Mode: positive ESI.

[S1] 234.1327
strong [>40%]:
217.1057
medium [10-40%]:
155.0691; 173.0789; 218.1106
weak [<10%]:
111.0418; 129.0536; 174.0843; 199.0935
Tentatively Lactone G (AA-DEG), O=C1CCCCC(=O)OCCOCCO1 (C10H16O5, [M+NH4]+). A better scan would help confirm this. Estimated probability 0.60. tR 172 s.
Annotated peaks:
217.1057 C10H17O5+ loss of NH3
155.0691 C8H11O3+ loss of C2H9NO2
129.0536 C6H9O3+
Chance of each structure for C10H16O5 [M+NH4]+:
Lactone G (AA-DEG), O=C1CCCCC(=O)OCCOCCO1 (0.60)
6-(2-ethenoxyethoxy)-6-oxohexanoic acid, C=COCCOC(=O)CCCCC(=O)O (0.03)
other (0.37)

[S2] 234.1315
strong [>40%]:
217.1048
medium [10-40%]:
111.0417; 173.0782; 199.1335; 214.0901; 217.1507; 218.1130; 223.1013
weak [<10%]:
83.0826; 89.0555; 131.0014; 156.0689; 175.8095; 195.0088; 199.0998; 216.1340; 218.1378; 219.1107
Composition C10H20NO5+; not identified further. A better scan would help confirm this. Estimated probability 0.92. tR 173 s.
Annotated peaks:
217.1048 C10H17O5+ loss of NH3

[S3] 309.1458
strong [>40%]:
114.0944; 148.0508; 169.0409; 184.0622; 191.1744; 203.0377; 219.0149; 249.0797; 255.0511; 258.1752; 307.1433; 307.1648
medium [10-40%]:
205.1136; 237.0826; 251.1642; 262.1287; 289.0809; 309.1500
Tentative composition C15H21N2O5+. A better scan would help confirm this. Much of the strong signal is not assigned to this ion. tR 175 s.

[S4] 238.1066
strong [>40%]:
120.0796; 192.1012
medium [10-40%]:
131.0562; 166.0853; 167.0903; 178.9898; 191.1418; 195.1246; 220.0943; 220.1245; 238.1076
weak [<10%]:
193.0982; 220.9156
Tentatively N-lactoyl-phenylalanine, CC(O)C(=O)NC(Cc1ccccc1)C(=O)O (C12H15NO4, [M+H]+). Class: Carboxylic acids and derivatives. A better scan would help confirm this. Estimated probability 0.57. tR 176 s.
Annotated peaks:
238.1076 precursor
192.1012 C11H14NO2+ loss of CH2O2
166.0853 C9H12NO2+ loss of C3H4O2
120.0796 C8H10N+
Chance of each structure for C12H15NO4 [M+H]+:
N-lactoyl-phenylalanine, CC(O)C(=O)NC(Cc1ccccc1)C(=O)O (0.57)
3-hydroxypropionyl phenylalanine, O=C(CCO)NC(Cc1ccccc1)C(=O)O (0.06)
other (0.37)

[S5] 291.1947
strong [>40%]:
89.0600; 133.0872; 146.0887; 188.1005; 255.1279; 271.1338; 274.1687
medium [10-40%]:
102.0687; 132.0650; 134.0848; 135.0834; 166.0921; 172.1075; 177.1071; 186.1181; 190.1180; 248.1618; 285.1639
Precursor loses NH3 to 274.1687. Low-mass fragments fit 89.0600 C4H9O2+. Possible markers: 89.0600 (polyethylene glycol unit). tR 176 s.

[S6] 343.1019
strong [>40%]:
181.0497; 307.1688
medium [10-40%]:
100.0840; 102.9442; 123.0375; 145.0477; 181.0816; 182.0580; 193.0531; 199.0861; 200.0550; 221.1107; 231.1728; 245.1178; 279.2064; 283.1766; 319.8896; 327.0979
Tentative composition C15H19O9+. A better scan would help confirm this. Much of the strong signal is not assigned to this ion. tR 177 s.

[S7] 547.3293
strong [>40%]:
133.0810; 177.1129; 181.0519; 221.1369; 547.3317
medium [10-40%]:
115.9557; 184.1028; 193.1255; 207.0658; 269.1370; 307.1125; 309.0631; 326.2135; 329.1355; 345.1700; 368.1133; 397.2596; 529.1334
Composition C24H51O13+; not identified further. A better scan would help confirm this. Much of the strong signal is not assigned to this ion. tR 177 s.

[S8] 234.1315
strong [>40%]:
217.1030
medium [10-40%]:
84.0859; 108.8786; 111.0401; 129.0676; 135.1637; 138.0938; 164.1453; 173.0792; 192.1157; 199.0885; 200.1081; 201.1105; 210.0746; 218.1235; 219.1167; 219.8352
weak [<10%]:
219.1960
Composition C10H20NO5+; not identified further. A better scan would help confirm this. Much of the strong signal is not assigned to this ion. tR 178 s.

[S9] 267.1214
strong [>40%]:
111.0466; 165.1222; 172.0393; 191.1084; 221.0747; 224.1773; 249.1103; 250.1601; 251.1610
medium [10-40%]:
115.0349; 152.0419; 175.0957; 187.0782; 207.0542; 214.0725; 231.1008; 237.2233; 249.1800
Tentative composition C14H19O5+. A better scan would help confirm this. Much of the strong signal is not assigned to this ion. tR 179 s.

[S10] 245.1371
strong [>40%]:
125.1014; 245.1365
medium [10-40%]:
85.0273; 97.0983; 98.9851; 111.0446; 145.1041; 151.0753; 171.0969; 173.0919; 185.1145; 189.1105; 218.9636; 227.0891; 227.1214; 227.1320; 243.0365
Tentative composition C12H21O5+. A better scan would help confirm this. Much of the strong signal is not assigned to this ion. tR 180 s.

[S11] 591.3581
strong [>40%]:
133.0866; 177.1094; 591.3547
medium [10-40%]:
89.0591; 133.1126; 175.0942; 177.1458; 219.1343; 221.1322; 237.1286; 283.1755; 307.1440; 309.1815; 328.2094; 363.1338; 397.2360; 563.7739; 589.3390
Composition C26H55O14+; not identified further. A better scan would help confirm this. Much of the strong signal is not assigned to this ion. tR 180 s.

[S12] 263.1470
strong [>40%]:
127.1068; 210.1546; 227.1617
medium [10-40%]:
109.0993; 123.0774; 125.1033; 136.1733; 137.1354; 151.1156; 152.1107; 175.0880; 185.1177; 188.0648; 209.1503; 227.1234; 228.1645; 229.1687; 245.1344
Composition C12H23O6+; not identified further. A better scan would help confirm this. Much of the strong signal is not assigned to this ion. tR 181 s.

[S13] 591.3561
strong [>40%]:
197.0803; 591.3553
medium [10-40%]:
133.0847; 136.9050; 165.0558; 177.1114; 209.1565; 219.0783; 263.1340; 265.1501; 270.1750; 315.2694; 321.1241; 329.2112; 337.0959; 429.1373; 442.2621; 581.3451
Tentative composition C26H55O14+. A better scan would help confirm this. Much of the strong signal is not assigned to this ion. tR 182 s.

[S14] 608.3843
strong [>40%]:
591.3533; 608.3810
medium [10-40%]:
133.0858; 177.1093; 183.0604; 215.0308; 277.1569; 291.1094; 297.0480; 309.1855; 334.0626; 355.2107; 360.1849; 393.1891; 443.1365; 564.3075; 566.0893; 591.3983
Composition C26H58NO14+; not identified further. A better scan would help confirm this. tR 183 s.

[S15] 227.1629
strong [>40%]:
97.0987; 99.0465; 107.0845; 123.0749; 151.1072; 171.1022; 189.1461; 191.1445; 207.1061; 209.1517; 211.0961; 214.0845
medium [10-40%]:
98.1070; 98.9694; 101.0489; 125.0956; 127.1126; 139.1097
Composition C13H23O3+; not identified further. A better scan would help confirm this. tR 186 s.

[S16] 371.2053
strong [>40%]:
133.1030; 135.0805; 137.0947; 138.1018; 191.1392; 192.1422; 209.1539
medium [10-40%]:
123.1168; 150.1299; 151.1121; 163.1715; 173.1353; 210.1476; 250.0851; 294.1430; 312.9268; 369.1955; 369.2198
Tentative composition C19H31O7+. Much of the strong signal is not assigned to this ion. tR 186 s.

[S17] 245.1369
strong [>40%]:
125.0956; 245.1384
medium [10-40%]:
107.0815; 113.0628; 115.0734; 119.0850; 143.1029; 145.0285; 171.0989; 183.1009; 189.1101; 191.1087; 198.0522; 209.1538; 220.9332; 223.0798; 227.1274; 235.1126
Composition C12H21O5+; not identified further. A better scan would help confirm this. tR 187 s.

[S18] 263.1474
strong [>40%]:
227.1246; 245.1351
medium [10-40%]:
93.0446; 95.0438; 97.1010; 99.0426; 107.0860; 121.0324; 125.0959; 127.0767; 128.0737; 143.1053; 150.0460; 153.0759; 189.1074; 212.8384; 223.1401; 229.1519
Composition C12H23O6+; not identified further. A better scan would help confirm this. tR 187 s.

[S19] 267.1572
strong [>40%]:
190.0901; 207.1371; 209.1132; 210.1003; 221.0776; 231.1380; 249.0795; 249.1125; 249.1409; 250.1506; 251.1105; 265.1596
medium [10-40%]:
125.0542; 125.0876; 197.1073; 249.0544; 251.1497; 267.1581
Tentative composition C15H23O4+. A better scan would help confirm this. Much of the strong signal is not assigned to this ion. tR 192 s.

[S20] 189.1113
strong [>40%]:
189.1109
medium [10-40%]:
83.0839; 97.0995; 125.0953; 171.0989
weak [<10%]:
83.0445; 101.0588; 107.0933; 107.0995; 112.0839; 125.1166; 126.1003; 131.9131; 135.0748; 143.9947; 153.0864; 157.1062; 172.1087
Composition C9H17O4+; not identified further. A better scan would help confirm this. tR 194 s.

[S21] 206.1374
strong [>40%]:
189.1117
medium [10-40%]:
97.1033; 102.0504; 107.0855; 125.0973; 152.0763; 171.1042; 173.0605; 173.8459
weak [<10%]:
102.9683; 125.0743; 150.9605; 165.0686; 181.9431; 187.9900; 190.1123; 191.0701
[M+NH4]+ of C9H16O4, probably Azelaic acid, O=C(O)CCCCCCCC(=O)O. Class: Fatty Acyls. A better scan would help confirm this. Estimated probability 0.82. tR 194 s.
Annotated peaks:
189.1117 C9H17O4+ loss of NH3
125.0973 C8H13O+ loss of CH7NO3
107.0855 C8H11+ loss of CH9NO4
Chance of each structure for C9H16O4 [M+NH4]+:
Azelaic acid, O=C(O)CCCCCCCC(=O)O (0.82)
other (0.18)

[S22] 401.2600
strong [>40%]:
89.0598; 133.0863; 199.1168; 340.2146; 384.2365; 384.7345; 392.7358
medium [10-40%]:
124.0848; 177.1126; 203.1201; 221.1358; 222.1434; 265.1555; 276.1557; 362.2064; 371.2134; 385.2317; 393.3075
Low-mass fragments fit 89.0598 C4H9O2+. Possible markers: 89.0598 (polyethylene glycol unit). tR 197 s.

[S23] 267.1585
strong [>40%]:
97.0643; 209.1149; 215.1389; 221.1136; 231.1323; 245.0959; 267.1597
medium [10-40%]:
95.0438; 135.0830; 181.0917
Tentative composition C15H23O4+. A better scan would help confirm this. Much of the strong signal is not assigned to this ion. tR 198 s.

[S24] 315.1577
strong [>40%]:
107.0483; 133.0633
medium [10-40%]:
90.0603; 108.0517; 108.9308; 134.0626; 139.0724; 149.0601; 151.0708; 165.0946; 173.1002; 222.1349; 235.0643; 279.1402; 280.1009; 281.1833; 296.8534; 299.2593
Tentative composition C19H23O4+. May be an in-source fragment. Much of the strong signal is not assigned to this ion. tR 200 s.

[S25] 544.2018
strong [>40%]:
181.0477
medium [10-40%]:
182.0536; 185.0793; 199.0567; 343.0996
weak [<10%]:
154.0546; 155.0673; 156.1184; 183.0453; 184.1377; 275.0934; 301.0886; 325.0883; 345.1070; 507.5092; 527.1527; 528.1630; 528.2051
C24H34NO13+; most likely C24H30O13 as [M+NH4]+. No structure assigned. Estimated probability 0.89. tR 202 s.
Annotated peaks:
343.0996 C15H19O9+
185.0793 C9H13O4+
183.0453 C12H7O2+
181.0477 C9H9O4+
Chance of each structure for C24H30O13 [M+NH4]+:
COc1cc(C(=O)OCC2OC(Oc3cc(OC)c(OC)c(OC)c3)C(O)C(O)C2O)cc(OC)c1O (0.22)
other (0.78)

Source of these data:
Organism or sample type: Homo sapiens
Instrument: maXis
Sample: clinical group: healthy; method: C18 positive ESI, maXis Q-TOF; time: week 0.5; material: skin swab, Arm; treatment: personal products before study
Data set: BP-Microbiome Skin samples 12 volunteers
